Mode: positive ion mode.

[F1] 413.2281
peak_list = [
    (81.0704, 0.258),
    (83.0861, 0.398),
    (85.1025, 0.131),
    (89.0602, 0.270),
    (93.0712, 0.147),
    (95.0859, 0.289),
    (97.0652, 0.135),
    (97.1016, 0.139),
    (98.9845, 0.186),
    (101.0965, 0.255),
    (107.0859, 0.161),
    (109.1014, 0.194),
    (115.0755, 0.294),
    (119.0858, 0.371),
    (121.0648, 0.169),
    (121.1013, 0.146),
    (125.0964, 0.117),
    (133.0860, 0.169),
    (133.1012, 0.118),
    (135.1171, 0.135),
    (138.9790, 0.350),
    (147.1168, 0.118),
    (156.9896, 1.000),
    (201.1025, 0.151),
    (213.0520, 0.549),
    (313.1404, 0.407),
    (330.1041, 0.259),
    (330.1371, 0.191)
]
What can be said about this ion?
Best ion formula, uncertain: C18H38O8P+. Estimated probability 0.53. It comes off at 5.3 min.
Peak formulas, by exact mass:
  313.1404 C12H26O7P+
  213.0520 C6H14O6P+
  156.9896 C2H6O6P+
  147.1168 C11H15+
  138.9790 C2H4O5P+
  135.1171 C10H15+
  133.1012 C10H13+
  133.0860 C6H13O3+
  125.0964 C8H13O+
  121.0648 C8H9O+
  119.0858 C9H11+
  115.0755 C6H11O2+
  109.1014 C8H13+
  107.0859 C8H11+
  101.0965 C6H13O+
  98.9845 H4O4P+
  97.1016 C7H13+
  97.0652 C6H9O+
  95.0859 C7H11+
  89.0602 C4H9O2+
  83.0861 C6H11+
  81.0704 C6H9+

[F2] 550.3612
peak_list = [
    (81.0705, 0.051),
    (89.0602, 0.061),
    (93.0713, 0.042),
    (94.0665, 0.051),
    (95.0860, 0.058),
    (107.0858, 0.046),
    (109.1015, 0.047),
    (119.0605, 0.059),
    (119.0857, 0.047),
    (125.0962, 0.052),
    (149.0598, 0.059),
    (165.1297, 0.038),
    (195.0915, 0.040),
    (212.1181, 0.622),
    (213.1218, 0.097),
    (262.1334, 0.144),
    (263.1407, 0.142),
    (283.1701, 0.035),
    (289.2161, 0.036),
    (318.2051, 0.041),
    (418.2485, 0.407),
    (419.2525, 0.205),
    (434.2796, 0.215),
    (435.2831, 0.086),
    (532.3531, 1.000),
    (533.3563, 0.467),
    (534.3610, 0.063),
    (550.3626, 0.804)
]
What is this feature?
Best ion formula, uncertain: C33H48N3O4+. Estimated probability 0.51. It comes off at 5.4 min.
Peak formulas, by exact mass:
  550.3626 precursor
  532.3531 C33H46N3O3+
  434.2796 C27H36N3O2+
  418.2485 C26H32N3O2+
  262.1334 C17H16N3+
  212.1181 C13H14N3+
  195.0915 C13H11N2+
  149.0598 C9H9O2+
  125.0962 C8H13O+
  119.0857 C9H11+
  119.0605 C7H7N2+
  109.1015 C8H13+
  107.0858 C8H11+
  95.0860 C7H11+
  81.0705 C6H9+

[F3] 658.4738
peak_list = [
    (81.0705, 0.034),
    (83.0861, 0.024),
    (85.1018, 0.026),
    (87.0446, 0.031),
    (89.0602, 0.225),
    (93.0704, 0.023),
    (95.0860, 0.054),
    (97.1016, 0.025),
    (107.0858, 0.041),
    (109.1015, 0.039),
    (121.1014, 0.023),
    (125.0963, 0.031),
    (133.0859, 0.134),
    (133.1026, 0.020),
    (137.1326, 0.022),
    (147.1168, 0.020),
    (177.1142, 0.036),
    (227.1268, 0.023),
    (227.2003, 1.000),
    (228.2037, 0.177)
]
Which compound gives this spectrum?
[M+NH4]+ of C32H64O12; probably CCCCCCCCCCCC(=O)OCCOCCOCCOCCOCCOCCOCCOCCOCCOCCO or a near isomer. Class: Fatty Acyls. Estimated probability 0.72. It comes off at 5.4 min.
Possible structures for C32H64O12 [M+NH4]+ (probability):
  CCCCCCCCCCCC(=O)OCCOCCOCCOCCOCCOCCOCCOCCOCCOCCO (0.72)
  something else (0.28)
Peak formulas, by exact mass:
  227.2003 C14H27O2+
  133.0859 C6H13O3+
  107.0858 C8H11+
  95.0860 C7H11+
  89.0602 C4H9O2+

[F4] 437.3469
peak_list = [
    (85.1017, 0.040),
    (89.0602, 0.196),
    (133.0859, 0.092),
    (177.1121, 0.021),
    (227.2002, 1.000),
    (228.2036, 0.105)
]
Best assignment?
Best ion formula, uncertain: C23H49O7+. This scan alone may not settle the call. Estimated probability 0.70. It comes off at 5.4 min.
Possible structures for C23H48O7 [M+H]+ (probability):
  CCCCCCCCCCCOCCOCCOCCOCCOCCOCCO (0.31)
  something else (0.69)
Peak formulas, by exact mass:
  227.2002 C14H27O2+
  133.0859 C6H13O3+
  89.0602 C4H9O2+
  85.1017 C6H13+

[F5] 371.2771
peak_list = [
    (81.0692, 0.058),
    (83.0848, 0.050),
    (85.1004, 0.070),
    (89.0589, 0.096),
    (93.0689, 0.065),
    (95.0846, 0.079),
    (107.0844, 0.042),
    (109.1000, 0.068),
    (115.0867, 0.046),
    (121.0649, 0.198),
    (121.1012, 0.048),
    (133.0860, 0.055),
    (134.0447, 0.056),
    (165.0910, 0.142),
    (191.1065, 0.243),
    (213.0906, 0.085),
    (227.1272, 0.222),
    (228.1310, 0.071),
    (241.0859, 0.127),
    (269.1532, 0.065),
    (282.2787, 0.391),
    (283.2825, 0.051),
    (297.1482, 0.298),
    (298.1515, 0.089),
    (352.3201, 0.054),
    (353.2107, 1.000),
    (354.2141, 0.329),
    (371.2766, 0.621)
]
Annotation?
By mass alone: 133.0860 C6H13O3+, 121.0649 C8H9O+. It comes off at 5.5 min.

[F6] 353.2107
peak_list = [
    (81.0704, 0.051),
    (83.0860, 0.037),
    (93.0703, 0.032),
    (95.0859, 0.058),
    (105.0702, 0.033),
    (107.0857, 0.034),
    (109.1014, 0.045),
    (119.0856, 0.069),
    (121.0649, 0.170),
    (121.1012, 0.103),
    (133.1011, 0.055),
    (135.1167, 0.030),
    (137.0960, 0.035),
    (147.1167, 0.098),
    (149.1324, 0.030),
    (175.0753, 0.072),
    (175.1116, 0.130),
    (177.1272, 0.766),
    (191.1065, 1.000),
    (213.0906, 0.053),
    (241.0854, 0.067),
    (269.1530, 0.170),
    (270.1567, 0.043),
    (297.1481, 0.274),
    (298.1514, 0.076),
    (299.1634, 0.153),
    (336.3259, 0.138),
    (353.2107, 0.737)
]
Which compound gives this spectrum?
Best ion formula, uncertain: C23H29O3+. Estimated probability 0.81. It comes off at 5.5 min.
Peak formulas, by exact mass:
  353.2107 precursor
  299.1634 C19H23O3+
  297.1481 C19H21O3+
  269.1530 C18H21O2+
  241.0854 C15H13O3+
  213.0906 C14H13O2+
  191.1065 C12H15O2+
  177.1272 C12H17O+
  175.1116 C12H15O+
  175.0753 C11H11O2+
  147.1167 C11H15+
  133.1011 C10H13+
  121.0649 C8H9O+
  119.0856 C9H11+
  109.1014 C8H13+
  95.0859 C7H11+
  81.0704 C6H9+

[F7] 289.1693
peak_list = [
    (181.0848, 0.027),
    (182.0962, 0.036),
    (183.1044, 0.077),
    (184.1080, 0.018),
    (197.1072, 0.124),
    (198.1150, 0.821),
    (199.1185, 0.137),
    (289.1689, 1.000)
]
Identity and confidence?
[M+H]+ of C20H20N2; best candidate, uncertain: DTPD, Cc1ccccc1Nc1ccc(Nc2ccccc2C)cc1. Class: Benzene and substituted derivatives. Estimated probability 0.68. It comes off at 5.5 min.
Possible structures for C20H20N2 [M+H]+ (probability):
  DTPD, Cc1ccccc1Nc1ccc(Nc2ccccc2C)cc1 (0.68)
  1-N,4-N-bis(4-methylphenyl)benzene-1,4-diamine, Cc1ccc(Nc2ccc(Nc3ccc(C)cc3)cc2)cc1 (0.08)
  1-N,4-N-bis(3-methylphenyl)benzene-1,4-diamine, Cc1cccc(Nc2ccc(Nc3cccc(C)c3)cc2)c1 (0.03)
  something else (0.21)
Peak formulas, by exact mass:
  289.1689 precursor
  198.1150 C13H14N2+•
  197.1072 C13H13N2+
  182.0962 C13H12N+

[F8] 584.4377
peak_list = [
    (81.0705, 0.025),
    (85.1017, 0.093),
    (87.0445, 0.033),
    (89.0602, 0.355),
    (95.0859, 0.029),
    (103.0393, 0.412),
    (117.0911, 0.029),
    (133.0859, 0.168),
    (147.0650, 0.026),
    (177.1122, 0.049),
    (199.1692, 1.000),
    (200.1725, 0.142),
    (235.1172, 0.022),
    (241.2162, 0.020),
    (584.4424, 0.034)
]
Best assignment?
Best ion formula, uncertain: C29H62NO10+. Estimated probability 0.65. It comes off at 5.5 min.
Possible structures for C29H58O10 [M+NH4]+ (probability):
  CCCCCCCCCCCCCOCCOCCOCCOCCOCCOCCOCCOCC(=O)O (0.38)
  something else (0.62)
Peak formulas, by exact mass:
  584.4424 precursor
  199.1692 C12H23O2+
  177.1122 C8H17O4+
  133.0859 C6H13O3+
  103.0393 C4H7O3+
  89.0602 C4H9O2+
  85.1017 C6H13+

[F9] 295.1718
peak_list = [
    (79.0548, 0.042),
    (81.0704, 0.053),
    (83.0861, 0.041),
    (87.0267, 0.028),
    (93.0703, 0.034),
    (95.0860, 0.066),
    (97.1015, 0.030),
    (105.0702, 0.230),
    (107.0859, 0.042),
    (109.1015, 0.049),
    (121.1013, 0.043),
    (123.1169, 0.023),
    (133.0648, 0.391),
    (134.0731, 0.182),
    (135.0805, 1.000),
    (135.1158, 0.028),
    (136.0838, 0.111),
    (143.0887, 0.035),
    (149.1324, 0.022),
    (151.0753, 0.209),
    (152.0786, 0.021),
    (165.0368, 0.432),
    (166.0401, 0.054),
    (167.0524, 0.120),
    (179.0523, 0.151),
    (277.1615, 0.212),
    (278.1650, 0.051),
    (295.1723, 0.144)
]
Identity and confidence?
Best ion formula, uncertain: C17H27O2S+. Estimated probability 0.79. It comes off at 5.5 min.
Peak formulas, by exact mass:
  295.1723 precursor
  277.1615 C17H25OS+
  179.0523 C10H11OS+
  167.0524 C9H11OS+
  165.0368 C9H9OS+
  151.0753 C9H11O2+
  135.0805 C9H11O+
  134.0731 C9H10O+•
  133.0648 C9H9O+
  109.1015 C8H13+
  107.0859 C8H11+
  105.0702 C8H9+
  95.0860 C7H11+
  83.0861 C6H11+
  81.0704 C6H9+
  79.0548 C6H7+

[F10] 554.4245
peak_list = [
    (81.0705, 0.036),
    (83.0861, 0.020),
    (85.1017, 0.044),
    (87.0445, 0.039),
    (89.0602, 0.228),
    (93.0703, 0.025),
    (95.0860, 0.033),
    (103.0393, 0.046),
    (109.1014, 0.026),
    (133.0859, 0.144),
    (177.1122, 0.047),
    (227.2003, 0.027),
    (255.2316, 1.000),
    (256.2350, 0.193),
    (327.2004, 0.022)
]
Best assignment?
By mass alone: 133.0859 C6H13O3+, 89.0602 C4H9O2+. Formula candidates: C28H60NO9+ (score 0.33, explains 91%). It comes off at 5.7 min.

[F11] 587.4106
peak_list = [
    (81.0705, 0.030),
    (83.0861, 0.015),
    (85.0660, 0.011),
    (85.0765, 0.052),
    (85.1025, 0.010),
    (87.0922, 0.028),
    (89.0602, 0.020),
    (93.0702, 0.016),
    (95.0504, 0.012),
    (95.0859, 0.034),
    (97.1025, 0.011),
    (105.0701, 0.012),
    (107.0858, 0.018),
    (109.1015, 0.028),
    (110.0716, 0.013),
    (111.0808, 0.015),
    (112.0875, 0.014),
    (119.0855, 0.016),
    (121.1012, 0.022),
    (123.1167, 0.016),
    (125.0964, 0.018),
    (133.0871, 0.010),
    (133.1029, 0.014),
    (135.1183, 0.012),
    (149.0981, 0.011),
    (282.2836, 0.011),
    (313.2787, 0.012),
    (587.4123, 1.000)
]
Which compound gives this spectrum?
By mass alone: 125.0964 C8H13O+, 123.1167 C9H15+, 119.0855 C9H11+, 111.0808 C7H11O+, 110.0716 C5H8N3+, 109.1015 C8H13+, 107.0858 C8H11+, 105.0701 C8H9+, 95.0859 C7H11+, 93.0702 C7H9+, 89.0602 C4H9O2+, 87.0922 C4H11N2+, 85.0765 C4H9N2+, 83.0861 C6H11+, 81.0705 C6H9+. It comes off at 5.9 min.

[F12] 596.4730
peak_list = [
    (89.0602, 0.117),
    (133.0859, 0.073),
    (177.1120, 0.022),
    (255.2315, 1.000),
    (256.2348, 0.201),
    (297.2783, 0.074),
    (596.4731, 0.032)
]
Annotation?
Best ion formula, uncertain: C31H66NO9+. This ion alone may not settle the call. Estimated probability 0.60. It comes off at 5.9 min.
Peak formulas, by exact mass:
  596.4731 precursor
  297.2783 C19H37O2+
  255.2315 C16H31O2+

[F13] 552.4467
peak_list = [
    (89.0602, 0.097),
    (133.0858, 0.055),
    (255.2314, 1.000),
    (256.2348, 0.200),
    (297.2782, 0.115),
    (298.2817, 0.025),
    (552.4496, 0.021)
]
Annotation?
Best ion formula, uncertain: C29H62NO8+. This ion alone may not settle the call. Estimated probability 0.59. It comes off at 5.9 min.
Peak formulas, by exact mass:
  552.4496 precursor
  297.2782 C19H37O2+
  255.2314 C16H31O2+

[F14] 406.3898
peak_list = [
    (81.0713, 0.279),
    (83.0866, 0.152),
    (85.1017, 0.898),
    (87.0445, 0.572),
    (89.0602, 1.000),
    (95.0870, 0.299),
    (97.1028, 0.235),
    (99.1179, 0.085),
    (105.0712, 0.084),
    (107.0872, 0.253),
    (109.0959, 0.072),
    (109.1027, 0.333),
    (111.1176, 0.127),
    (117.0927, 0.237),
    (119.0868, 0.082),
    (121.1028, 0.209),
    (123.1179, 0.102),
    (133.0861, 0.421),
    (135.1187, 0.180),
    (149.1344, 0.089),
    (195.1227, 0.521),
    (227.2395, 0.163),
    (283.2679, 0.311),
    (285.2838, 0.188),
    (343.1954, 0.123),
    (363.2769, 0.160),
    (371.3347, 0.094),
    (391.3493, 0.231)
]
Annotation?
By mass alone: 133.0861 C6H13O3+, 111.1176 C8H15+, 89.0602 C4H9O2+, 87.0445 C4H7O2+, 85.1017 C6H13+. It comes off at 5.9 min.

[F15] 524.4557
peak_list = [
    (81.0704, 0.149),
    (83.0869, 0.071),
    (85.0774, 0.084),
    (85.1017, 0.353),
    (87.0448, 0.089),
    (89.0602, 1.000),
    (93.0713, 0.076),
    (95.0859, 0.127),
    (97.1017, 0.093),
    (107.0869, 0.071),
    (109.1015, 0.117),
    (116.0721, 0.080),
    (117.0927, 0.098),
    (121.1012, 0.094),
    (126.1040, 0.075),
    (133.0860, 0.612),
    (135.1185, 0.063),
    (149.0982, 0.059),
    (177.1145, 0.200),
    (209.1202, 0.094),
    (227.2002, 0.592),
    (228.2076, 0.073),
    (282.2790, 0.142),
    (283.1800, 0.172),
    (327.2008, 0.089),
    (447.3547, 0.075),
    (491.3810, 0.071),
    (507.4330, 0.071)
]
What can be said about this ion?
By mass alone: 133.0860 C6H13O3+, 109.1015 C8H13+, 97.1017 C7H13+, 95.0859 C7H11+, 89.0602 C4H9O2+, 87.0448 C4H7O2+, 85.1017 C6H13+, 81.0704 C6H9+. It comes off at 6.0 min.

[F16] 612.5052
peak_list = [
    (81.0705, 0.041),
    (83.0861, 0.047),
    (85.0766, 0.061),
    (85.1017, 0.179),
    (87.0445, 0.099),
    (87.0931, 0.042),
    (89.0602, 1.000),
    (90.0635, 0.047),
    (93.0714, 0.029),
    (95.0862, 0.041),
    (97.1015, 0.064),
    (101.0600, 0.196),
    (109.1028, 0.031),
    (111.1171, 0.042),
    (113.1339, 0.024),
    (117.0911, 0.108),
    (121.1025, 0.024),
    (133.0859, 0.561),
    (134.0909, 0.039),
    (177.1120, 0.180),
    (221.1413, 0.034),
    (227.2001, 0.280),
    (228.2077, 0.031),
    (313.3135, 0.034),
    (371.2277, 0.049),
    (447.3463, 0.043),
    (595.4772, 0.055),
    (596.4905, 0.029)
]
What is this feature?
[M+NH4]+ of C32H66O9; a weak lead is CCCCCCCCCCCCCCCCOCCOCCOCCOCCOCCOCCOCCOCCO or something close to it. Class: Organooxygen compounds. Estimated probability 0.52. It comes off at 6.0 min.
Possible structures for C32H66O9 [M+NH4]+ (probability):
  CCCCCCCCCCCCCCCCOCCOCCOCCOCCOCCOCCOCCOCCO (0.48)
  something else (0.52)
Peak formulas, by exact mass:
  595.4772 C32H67O9+
  371.2277 C16H35O9+
  227.2001 C14H27O2+
  117.0911 C6H13O2+
  111.1171 C8H15+
  101.0600 C5H9O2+
  97.1015 C7H13+
  95.0862 C7H11+
  87.0445 C4H7O2+
  85.1017 C6H13+
  83.0861 C6H11+
  81.0705 C6H9+

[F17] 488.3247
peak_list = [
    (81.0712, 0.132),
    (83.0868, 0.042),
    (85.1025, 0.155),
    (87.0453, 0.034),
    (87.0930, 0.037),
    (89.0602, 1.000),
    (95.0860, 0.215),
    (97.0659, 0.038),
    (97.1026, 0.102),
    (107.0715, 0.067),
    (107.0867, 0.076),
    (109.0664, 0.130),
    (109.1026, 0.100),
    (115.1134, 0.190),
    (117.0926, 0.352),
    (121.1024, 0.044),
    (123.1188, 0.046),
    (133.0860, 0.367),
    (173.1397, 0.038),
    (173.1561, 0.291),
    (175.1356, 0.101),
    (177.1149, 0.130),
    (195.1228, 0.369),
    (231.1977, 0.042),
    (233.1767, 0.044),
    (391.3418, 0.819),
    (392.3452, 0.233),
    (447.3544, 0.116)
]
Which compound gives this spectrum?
Best ion formula, uncertain: C22H50NO8S+. This ion alone may not settle the call. Estimated probability 0.67. It comes off at 6.0 min.
Peak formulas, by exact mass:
  391.3418 C22H47O5+
  195.1228 C8H19O5+
  177.1149 C11H15NO+•
  175.1356 C12H17N+•
  133.0860 C6H13O3+
  95.0860 C7H11+
  89.0602 C4H9O2+

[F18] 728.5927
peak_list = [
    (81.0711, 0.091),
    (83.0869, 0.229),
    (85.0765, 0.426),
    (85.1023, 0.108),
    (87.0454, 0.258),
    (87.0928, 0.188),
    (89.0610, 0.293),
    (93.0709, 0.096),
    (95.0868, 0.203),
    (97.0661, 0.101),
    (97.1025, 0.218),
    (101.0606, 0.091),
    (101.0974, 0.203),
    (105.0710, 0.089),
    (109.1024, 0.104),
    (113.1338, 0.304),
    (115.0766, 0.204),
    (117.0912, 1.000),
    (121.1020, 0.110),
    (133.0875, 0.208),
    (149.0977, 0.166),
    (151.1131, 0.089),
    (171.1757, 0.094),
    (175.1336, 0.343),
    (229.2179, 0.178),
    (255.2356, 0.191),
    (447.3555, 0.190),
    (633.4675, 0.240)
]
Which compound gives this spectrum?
By mass alone: 117.0912 C6H13O2+, 85.0765 C4H9N2+. It comes off at 6.1 min.

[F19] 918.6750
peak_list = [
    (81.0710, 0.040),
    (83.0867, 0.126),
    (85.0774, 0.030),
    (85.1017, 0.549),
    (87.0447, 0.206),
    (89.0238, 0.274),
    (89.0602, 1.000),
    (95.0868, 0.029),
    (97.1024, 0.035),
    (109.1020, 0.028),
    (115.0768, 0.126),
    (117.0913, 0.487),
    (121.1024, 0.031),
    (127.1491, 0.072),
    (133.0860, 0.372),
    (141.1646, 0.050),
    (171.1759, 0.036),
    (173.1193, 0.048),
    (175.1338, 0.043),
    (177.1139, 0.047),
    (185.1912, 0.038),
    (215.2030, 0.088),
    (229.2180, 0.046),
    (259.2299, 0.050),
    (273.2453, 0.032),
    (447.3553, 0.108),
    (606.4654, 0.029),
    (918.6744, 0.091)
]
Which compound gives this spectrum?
[M+NH4]+ of C46H92O16; a weak lead is CCCCCCCCCCCCCCCCCC(=O)OCCOCCOCCOCCOCCOCCOCCOCCOCCOCCOCCOCCOCCOCCO or something close to it. This scan alone may not settle the call. Estimated probability 0.57. It comes off at 6.1 min.
Possible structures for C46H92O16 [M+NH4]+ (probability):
  CCCCCCCCCCCCCCCCCC(=O)OCCOCCOCCOCCOCCOCCOCCOCCOCCOCCOCCOCCOCCOCCO (0.57)
  something else (0.43)
Peak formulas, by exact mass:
  918.6744 precursor
  175.1338 C9H19O3+
  141.1646 C10H21+
  133.0860 C6H13O3+
  127.1491 C9H19+
  117.0913 C6H13O2+
  89.0602 C4H9O2+
  89.0238 C3H5O3+
  87.0447 C4H7O2+
  85.1017 C6H13+

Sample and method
Species named by the depositors: Bike
Mass spectrometer: Q Exactive
Study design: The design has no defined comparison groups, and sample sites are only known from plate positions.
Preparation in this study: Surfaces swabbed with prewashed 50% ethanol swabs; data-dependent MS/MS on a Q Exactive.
This injection: setting: bike and helmet surfaces; material: swab of bike, helmet or lock surface; extract: 50% ethanol swab
Dataset: Wide MS Course Human Habitat Group 1
MassIVE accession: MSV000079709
